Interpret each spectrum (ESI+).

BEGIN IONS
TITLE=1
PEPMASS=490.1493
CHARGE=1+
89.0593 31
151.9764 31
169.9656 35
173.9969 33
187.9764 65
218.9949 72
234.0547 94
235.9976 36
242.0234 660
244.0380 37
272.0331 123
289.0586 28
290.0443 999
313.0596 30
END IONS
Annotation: Likely iron adduct ion: FeC17H37NO9Cl+. (p = 0.54). Retention time: 353 s.

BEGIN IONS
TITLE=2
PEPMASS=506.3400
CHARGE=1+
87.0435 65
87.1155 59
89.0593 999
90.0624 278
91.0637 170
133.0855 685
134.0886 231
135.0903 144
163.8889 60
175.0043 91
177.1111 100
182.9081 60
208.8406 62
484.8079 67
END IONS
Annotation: By mass alone: 133.0855 C6H13O3+, 89.0593 C4H9O2+, 87.0435 C4H7O2+. Possible markers: 133.0855 (polyethylene glycol unit), 89.0593 (polyethylene glycol unit). No formula scored well. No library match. Retention time: 359 s.

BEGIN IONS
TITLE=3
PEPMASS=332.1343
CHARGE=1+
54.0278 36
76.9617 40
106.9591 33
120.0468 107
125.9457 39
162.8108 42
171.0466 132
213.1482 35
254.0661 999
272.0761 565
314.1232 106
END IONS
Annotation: Tentative composition C15H26NO3S2+. (p = 0.53). Retention time: 375 s.
Fragment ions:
120.0468: C4H10NOS+
171.0466: C8H11O2S+ (loss of C7H15NOS)
254.0661: C12H16NOS2+ (loss of C3H10O2)
272.0761: C12H18NO2S2+ (loss of C3H8O)
314.1232: C15H24NO2S2+ (loss of H2O)

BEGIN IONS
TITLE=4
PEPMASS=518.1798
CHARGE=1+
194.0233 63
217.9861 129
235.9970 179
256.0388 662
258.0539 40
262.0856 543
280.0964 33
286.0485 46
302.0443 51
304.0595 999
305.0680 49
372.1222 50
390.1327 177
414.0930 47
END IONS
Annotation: Candidate ion formulas, none certain: C21H32N3O10S+, score 0.55. Assuming C21H32N3O10S+: peaks explained: 390.1327 C15H24N3O7S+, 372.1222 C15H22N3O6S+, 305.0680 C12H17O7S+, 304.0595 C10H14N3O6S+, 286.0485 C10H12N3O5S+, 217.9861 C5H4N3O5S+. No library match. Retention time: 469 s.

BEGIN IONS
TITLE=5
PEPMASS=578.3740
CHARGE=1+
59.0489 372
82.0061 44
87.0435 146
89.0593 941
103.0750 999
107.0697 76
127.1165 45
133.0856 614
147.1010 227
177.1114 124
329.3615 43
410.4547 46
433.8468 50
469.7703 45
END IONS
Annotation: Likely COCCOCCOCCOCCOCCOCCOCCOCCOCCOCCOCCOCCO (C25H52O13, [M+NH4]+). Class: Organooxygen compounds. (p = 0.70). Retention time: 474 s.
Fragment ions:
59.0489: C3H7O+
87.0435: C4H7O2+
89.0593: C4H9O2+
103.0750: C5H11O2+ (*CCOCCOC)
107.0697: C4H11O3+ (*OCCOCCO)
133.0856: C6H13O3+
147.1010: C7H15O3+ (*CCOCCOCCOC)
177.1114: C8H17O4+
Possible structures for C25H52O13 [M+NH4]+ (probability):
COCCOCCOCCOCCOCCOCCOCCOCCOCCOCCOCCOCCO (70%)
not listed (30%)

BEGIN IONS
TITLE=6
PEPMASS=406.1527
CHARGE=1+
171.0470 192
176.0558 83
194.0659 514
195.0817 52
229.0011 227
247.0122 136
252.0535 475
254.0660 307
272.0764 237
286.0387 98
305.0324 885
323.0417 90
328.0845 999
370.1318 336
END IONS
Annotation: Precursor loses 2 H2O to 370.1318. Candidate ion formulas, none certain: C17H28NO8S+, score 0.31. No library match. Retention time: 527 s.

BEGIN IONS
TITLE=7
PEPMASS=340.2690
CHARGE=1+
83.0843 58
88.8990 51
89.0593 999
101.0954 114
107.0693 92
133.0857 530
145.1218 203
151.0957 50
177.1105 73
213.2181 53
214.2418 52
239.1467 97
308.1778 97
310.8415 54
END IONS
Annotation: Tentative composition C16H38NO6+. This spectrum alone may not be enough to confirm it. (p = 0.56). Retention time: 542 s.
Fragment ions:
89.0593: C4H9O2+
101.0954: C6H13O+
107.0693: C4H11O3+
133.0857: C6H13O3+
145.1218: C8H17O2+ (loss of C8H21NO4)
151.0957: C6H15O4+ (loss of C10H23NO2)

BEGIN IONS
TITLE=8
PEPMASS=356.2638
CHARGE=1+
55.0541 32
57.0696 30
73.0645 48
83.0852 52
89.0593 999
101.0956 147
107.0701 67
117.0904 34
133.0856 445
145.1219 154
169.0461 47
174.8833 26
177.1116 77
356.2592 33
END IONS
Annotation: [M+NH4]+ of C16H34O7; best candidate, uncertain: CCCCOCCOCCOCCOCCOCCOCCO. Class: Organooxygen compounds. (p = 0.67). Retention time: 570 s.
Fragment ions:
73.0645: C4H9O+
83.0852: C6H11+
89.0593: C4H9O2+
101.0956: C6H13O+
107.0701: C4H11O3+
133.0856: C6H13O3+
145.1219: C8H17O2+
177.1116: C8H17O4+ (loss of C8H21NO3)
356.2592: precursor
Possible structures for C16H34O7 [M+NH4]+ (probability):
CCCCOCCOCCOCCOCCOCCOCCO (67%)
not listed (33%)

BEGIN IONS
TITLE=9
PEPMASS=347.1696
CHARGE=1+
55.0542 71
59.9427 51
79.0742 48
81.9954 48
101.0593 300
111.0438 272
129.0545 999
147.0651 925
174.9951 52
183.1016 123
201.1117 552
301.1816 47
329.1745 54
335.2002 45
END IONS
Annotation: C16H27O8+; most likely C16H26O8 as [M+H]+. No structure assigned. (p = 0.89). Retention time: 619 s.
Fragment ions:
55.0542: C4H7+
101.0593: C5H9O2+
111.0438: C6H7O2+
129.0545: C6H9O3+
147.0651: C6H11O4+
183.1016: C10H15O3+ (loss of C6H12O5)
201.1117: C10H17O4+ (loss of C6H10O4)
Possible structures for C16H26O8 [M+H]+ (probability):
6-[4-(5-carboxypentanoyloxy)butoxy]-6-oxohexanoic acid, O=C(O)CCCCC(=O)OCCCCOC(=O)CCCCC(=O)O (46%)
6-[3-(5-carboxypentanoyloxy)butoxy]-6-oxohexanoic acid, CC(CCOC(=O)CCCCC(=O)O)OC(=O)CCCCC(=O)O (15%)
CC(COC(=O)CCCCC(=O)O)COC(=O)CCCCC(=O)O (5%)
not listed (34%)

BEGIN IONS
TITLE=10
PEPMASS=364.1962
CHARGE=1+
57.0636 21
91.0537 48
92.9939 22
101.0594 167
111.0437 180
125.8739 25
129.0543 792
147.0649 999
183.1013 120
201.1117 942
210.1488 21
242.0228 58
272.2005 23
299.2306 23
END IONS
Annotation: [M+NH4]+ of C16H26O8; best candidate, uncertain: 6-[4-(5-carboxypentanoyloxy)butoxy]-6-oxohexanoic acid, O=C(O)CCCCC(=O)OCCCCOC(=O)CCCCC(=O)O. Class: Carboxylic acids and derivatives. (p = 0.62). Retention time: 621 s.
Fragment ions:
91.0537: C7H7+
101.0594: C5H9O2+
111.0437: C6H7O2+
129.0543: C6H9O3+
147.0649: C6H11O4+
183.1013: C10H15O3+ (loss of C6H15NO5)
201.1117: C10H17O4+ (loss of C6H13NO4)
Possible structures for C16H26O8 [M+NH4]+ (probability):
6-[4-(5-carboxypentanoyloxy)butoxy]-6-oxohexanoic acid, O=C(O)CCCCC(=O)OCCCCOC(=O)CCCCC(=O)O (62%)
6-[3-(5-carboxypentanoyloxy)butoxy]-6-oxohexanoic acid, CC(CCOC(=O)CCCCC(=O)O)OC(=O)CCCCC(=O)O (15%)
not listed (23%)

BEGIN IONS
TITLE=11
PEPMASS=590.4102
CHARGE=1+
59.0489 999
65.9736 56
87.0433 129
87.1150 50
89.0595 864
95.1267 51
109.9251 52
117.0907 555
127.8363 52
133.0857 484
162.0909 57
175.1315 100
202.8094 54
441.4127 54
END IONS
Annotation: Tentative composition C27H60NO12+. Class: Organooxygen compounds. A better scan would help confirm this. (p = 0.69). Retention time: 630 s.
Fragment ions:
59.0489: C3H7O+
87.0433: C4H7O2+
89.0595: C4H9O2+
117.0907: C6H13O2+
133.0857: C6H13O3+
162.0909: C10H12NO+
175.1315: C9H19O3+
Possible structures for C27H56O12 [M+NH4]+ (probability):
CC(CO)OCC(C)OCC(C)OCC(C)OCC(C)OCCOCCOCCOCCOCCOCCO (in silico) (8%)
CCC(C)COCCOCCOCCOCCOCCOCCOCCOCCOCCOCCOCCO (4%)
not listed (88%)

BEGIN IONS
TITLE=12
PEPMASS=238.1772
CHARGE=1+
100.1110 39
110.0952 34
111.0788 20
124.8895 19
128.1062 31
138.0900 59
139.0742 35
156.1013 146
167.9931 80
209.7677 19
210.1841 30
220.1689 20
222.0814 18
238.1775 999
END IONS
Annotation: Ion formula C12H25NNaO2+; adduct and structure open. Another ion of the same compound would help confirm this. Retention time: 641 s.

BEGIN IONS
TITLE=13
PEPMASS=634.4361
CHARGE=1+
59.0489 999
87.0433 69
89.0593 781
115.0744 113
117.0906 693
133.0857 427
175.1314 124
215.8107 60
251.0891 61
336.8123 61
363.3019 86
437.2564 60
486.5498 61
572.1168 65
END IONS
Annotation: Tentative composition C29H64NO13+. (p = 0.57). Retention time: 643 s.
Fragment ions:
59.0489: C3H7O+
87.0433: C4H7O2+
89.0593: C4H9O2+
115.0744: C6H11O2+
117.0906: C6H13O2+
133.0857: C6H13O3+
175.1314: C9H19O3+

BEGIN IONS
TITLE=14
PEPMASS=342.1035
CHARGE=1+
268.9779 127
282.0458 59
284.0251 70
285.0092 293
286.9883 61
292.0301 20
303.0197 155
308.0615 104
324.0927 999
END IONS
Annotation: Precursor loses H2O to 324.0927. No formula scored well. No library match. Retention time: 655 s.

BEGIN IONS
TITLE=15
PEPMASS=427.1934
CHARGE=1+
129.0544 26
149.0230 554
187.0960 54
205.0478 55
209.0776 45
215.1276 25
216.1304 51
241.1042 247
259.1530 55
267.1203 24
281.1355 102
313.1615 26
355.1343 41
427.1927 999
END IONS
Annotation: Precursor loses C6H10O4 to 281.1355. Candidate ion formulas, none certain: C19H32NaO9+, score 0.28. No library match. Retention time: 674 s.

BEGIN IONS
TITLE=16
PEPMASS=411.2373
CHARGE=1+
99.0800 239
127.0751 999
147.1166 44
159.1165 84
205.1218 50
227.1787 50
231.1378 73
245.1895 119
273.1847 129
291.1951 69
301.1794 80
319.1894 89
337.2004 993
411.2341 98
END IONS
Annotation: C22H35O7+; most likely C22H34O7 as [M+H]+. No structure assigned. (p = 0.80). Retention time: 679 s.
Fragment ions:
99.0800: C6H11O+
127.0751: C7H11O2+
147.1166: C11H15+
159.1165: C12H15+
205.1218: C13H17O2+
227.1787: C17H23+ (loss of C5H12O7)
231.1378: C15H19O2+ (loss of C7H16O5)
245.1895: C17H25O+ (loss of C5H10O6)
273.1847: C18H25O2+ (loss of C4H10O5)
291.1951: C18H27O3+ (loss of C4H8O4)
301.1794: C19H25O3+ (loss of C3H10O4)
319.1894: C19H27O4+ (loss of C3H8O3)
337.2004: C19H29O5+ (loss of C3H6O2)
411.2341: precursor

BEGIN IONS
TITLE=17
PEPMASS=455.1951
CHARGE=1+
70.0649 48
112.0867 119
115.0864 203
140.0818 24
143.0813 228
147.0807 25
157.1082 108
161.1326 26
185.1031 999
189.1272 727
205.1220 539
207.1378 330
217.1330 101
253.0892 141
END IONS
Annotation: [M+H]+ of C20H30N4O6S; best candidate, uncertain: Cc1c(C)c(S(=O)(=O)NC(N)=NCCCC(NC=O)C(=O)O)c(C)c2c1OC(C)(C)C2. Class: Carboxylic acids and derivatives. (p = 0.67). Retention time: 686 s.
Fragment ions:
70.0649: C4H8N+
112.0867: C5H10N3+
115.0864: C5H11N2O+
143.0813: C6H11N2O2+
157.1082: C6H13N4O+
185.1031: C7H13N4O2+
189.1272: C13H17O+
205.1220: C13H17O2+
207.1378: C13H19O2+
217.1330: C13H17N2O+
253.0892: C13H17O3S+
Possible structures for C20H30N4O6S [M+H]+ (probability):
Cc1c(C)c(S(=O)(=O)NC(N)=NCCCC(NC=O)C(=O)O)c(C)c2c1OC(C)(C)C2 (67%)
not listed (33%)

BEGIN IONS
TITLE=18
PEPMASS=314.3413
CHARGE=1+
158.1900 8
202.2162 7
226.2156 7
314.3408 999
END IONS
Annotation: C20H44NO+; most likely C20H44NO as [M]+. No structure assigned. (p = 0.85). Retention time: 738 s.
Fragment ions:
158.1900: C10H24N+ (loss of C10H20O)
202.2162: C12H28NO+ (loss of C8H16)
314.3408: precursor
Possible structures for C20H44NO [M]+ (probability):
CCCCCCCC[N+](C)(C)CCCCCCCCCCO (in silico) (23%)
not listed (77%)

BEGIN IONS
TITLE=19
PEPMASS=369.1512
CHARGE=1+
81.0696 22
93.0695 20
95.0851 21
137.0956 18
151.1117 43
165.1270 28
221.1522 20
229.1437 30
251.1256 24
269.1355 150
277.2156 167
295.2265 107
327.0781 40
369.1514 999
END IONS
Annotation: Tentative composition C16H26NaO8+. This spectrum alone may not be enough to confirm it. (p = 0.65). Retention time: 748 s.
Fragment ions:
81.0696: C6H9+
93.0695: C7H9+
95.0851: C7H11+
137.0956: C9H13O+
151.1117: C10H15O+
165.1270: C11H17O+
221.1522: C14H21O2+ (loss of C2H5NaO6)
229.1437: C12H21O4+ (loss of C4H5NaO4)
251.1256: C12H20NaO4+ (loss of C4H6O4)
269.1355: C12H22NaO5+ (loss of C4H4O3)
369.1514: precursor

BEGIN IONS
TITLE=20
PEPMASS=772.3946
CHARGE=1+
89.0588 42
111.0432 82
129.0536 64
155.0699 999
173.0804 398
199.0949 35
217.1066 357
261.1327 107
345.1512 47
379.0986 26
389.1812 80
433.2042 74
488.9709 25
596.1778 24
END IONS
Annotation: C34H62NO18+; most likely C34H58O18 as [M+NH4]+. No structure assigned. (p = 0.88). Retention time: 761 s.
Fragment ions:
89.0588: C4H9O2+
111.0432: C6H7O2+
129.0536: C6H9O3+
155.0699: C8H11O3+
173.0804: C8H13O4+
217.1066: C10H17O5+
261.1327: C12H21O6+
433.2042: C20H33O10+

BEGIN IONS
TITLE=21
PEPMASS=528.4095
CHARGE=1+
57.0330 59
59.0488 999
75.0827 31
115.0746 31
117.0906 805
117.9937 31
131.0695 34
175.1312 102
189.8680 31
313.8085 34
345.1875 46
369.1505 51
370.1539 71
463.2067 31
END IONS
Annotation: C26H58NO9+; most likely C26H54O9 as [M+NH4]+. No structure assigned. A better scan would help confirm this. (p = 0.82). Retention time: 763 s.
Fragment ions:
57.0330: C3H5O+
59.0488: C3H7O+
117.0906: C6H13O2+
Possible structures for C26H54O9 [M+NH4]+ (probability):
CCOC(C)COC(C)COC(C)COC(C)COC(C)COC(C)COC(C)COC(C)CO (35%)
CCOCC(C)OCC(C)OCC(C)OCC(C)OCC(C)OCC(C)OCC(C)OCC(C)O (20%)
not listed (45%)

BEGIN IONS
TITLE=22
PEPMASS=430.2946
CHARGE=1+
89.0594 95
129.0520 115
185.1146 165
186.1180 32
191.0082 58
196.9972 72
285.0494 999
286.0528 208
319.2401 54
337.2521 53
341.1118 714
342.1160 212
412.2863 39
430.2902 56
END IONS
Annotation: Ion formula C26H40NO4+; adduct and structure open. A better scan would help confirm this. Much of the strong signal is not assigned to this ion. Retention time: 791 s.

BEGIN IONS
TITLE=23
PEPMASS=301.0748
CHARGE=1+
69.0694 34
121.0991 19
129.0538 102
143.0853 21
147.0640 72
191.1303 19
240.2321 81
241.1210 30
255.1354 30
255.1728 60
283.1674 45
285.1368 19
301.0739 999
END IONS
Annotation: Tentative composition C18H15NaOP+. Another ion of the same compound would help confirm this. Retention time: 811 s.

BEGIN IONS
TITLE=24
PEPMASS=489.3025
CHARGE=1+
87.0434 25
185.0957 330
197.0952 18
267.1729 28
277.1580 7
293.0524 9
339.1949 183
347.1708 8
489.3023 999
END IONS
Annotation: By mass alone: 87.0434 C4H7O2+. Candidate ion formulas, none certain: C29H45O4S+, score 0.43. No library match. Retention time: 812 s.

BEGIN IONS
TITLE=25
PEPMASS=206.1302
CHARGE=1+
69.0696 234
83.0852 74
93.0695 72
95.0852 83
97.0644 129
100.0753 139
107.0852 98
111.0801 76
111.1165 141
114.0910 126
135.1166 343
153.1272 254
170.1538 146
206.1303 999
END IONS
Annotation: Tentative composition C10H21ClNO+. (p = 0.80). Retention time: 816 s.
Fragment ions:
69.0696: C5H9+ (loss of C5H12ClNO)
83.0852: C6H11+ (loss of C4H10ClNO)
93.0695: C7H9+ (loss of C3H12ClNO)
95.0852: C7H11+ (loss of C3H10ClNO)
97.0644: C6H9O+ (loss of C4H12ClN)
100.0753: C5H10NO+ (loss of C5H11Cl)
107.0852: C8H11+ (loss of C2H10ClNO)
111.0801: C7H11O+ (loss of C3H10ClN)
111.1165: C8H15+ (loss of C2H6ClNO)
114.0910: C6H12NO+ (loss of C4H9Cl)
170.1538: C10H20NO+ (loss of HCl)
206.1303: precursor

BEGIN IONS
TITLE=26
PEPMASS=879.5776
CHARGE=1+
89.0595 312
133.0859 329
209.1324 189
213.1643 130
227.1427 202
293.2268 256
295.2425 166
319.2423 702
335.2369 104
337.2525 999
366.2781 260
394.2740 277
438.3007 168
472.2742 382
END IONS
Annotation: By mass alone: 133.0859 C6H13O3+, 89.0595 C4H9O2+. Possible markers: 133.0859 (polyethylene glycol unit), 89.0595 (polyethylene glycol unit). No formula scored well. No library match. Retention time: 829 s.

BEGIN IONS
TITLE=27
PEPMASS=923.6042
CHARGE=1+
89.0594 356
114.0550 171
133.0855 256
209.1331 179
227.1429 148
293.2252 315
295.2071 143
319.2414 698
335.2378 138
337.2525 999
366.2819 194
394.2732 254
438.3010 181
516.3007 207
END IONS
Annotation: By mass alone: 133.0855 C6H13O3+, 114.0550 C5H8NO2+, 89.0594 C4H9O2+. Possible markers: 133.0855 (polyethylene glycol unit), 89.0594 (polyethylene glycol unit). No formula scored well. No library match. Retention time: 834 s.

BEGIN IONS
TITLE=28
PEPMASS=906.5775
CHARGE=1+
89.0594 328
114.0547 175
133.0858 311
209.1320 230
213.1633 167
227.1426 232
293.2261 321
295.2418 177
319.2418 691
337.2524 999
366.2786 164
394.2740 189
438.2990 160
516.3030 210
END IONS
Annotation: By mass alone: 133.0858 C6H13O3+, 114.0547 C5H8NO2+, 89.0594 C4H9O2+. Possible markers: 133.0858 (polyethylene glycol unit), 89.0594 (polyethylene glycol unit). No formula scored well. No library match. Retention time: 835 s.

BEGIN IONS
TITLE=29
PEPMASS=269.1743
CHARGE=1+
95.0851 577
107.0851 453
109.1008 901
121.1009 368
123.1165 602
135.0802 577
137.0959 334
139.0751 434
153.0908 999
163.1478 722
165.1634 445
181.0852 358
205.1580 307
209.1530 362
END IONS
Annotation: C15H25O4+; most likely C15H24O4 as [M+H]+. No structure assigned. (p = 0.79). Retention time: 906 s.
Fragment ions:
95.0851: C7H11+ (loss of C8H14O4)
107.0851: C8H11+ (loss of C7H14O4)
109.1008: C8H13+ (loss of C7H12O4)
121.1009: C9H13+ (loss of C6H12O4)
123.1165: C9H15+ (loss of C6H10O4)
135.0802: C9H11O+ (loss of C6H14O3)
137.0959: C9H13O+ (loss of C6H12O3)
139.0751: C8H11O2+ (loss of C7H14O2)
153.0908: C9H13O2+ (loss of C6H12O2)
163.1478: C12H19+ (loss of C3H6O4)
165.1634: C12H21+ (loss of C3H4O4)
181.0852: C10H13O3+ (loss of C5H12O)
205.1580: C14H21O+ (loss of CH2O2 + H2O)
209.1530: C13H21O2+ (loss of C2H4O2)

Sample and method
Acquired on: Q Exactive
Run type: blank
Data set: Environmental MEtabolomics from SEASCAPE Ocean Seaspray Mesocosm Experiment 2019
